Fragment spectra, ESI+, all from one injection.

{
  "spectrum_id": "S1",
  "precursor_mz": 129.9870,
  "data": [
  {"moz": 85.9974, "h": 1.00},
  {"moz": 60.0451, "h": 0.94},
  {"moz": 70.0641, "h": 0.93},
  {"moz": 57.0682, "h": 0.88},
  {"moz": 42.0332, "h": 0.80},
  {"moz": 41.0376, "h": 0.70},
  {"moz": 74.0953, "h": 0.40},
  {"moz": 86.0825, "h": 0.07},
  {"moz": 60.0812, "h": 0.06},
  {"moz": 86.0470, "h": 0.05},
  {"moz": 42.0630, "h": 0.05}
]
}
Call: Mass differences fit CO2 to 85.9974. No formula scored well. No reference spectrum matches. Retention 1052 s.

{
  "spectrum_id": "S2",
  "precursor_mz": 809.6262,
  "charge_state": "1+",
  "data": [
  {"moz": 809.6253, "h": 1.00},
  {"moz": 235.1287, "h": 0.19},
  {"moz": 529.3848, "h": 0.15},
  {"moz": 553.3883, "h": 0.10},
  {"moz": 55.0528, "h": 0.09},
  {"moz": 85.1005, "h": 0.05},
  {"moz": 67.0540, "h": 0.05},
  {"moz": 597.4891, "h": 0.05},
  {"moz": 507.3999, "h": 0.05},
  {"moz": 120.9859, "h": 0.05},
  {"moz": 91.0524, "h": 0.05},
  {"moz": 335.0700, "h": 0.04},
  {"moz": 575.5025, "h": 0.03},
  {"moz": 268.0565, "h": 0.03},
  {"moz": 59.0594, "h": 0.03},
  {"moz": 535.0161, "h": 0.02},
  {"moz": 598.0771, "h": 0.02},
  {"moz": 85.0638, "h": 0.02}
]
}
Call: By mass alone: 85.1005 C6H13+, 67.0540 C5H7+, 59.0594 C2H7N2+. No formula scored well. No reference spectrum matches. Retention 1070 s.

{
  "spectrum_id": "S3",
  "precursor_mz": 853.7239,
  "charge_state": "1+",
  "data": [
  {"moz": 853.7237, "h": 1.00, "ann": "precursor"},
  {"moz": 597.4837, "h": 0.20, "ann": "C37H66NaO4+"},
  {"moz": 575.4959, "h": 0.14},
  {"moz": 551.5039, "h": 0.10, "ann": "C35H67O4+"},
  {"moz": 251.2364, "h": 0.05, "ann": "C17H31O+"},
  {"moz": 573.4850, "h": 0.05},
  {"moz": 97.1001, "h": 0.04, "ann": "C7H13+"},
  {"moz": 746.5927, "h": 0.04},
  {"moz": 598.2333, "h": 0.03},
  {"moz": 71.0488, "h": 0.02, "ann": "C4H7O+"},
  {"moz": 426.0445, "h": 0.02},
  {"moz": 552.4929, "h": 0.02},
  {"moz": 597.7350, "h": 0.01},
  {"moz": 88.9788, "h": 0.01},
  {"moz": 432.8330, "h": 0.01},
  {"moz": 569.4506, "h": 0.01, "ann": "C35H62NaO4+"},
  {"moz": 852.1423, "h": 0.01},
  {"moz": 552.2238, "h": 0.01}
]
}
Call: Tentative composition C53H98NaO6+. Retention 1084 s.

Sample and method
Organism: Aspergillus section Flavi
Mass spectrometer: Agilent Quadrupole Time-of-Flight LC/MS
Study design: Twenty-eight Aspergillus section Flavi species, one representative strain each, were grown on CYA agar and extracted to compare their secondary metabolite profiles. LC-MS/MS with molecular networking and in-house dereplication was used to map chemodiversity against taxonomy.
Time: 7 days
Material: agar culture plugs
Extract: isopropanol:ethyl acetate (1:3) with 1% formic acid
Medium: Czapek yeast agar (CYA)
Dataset: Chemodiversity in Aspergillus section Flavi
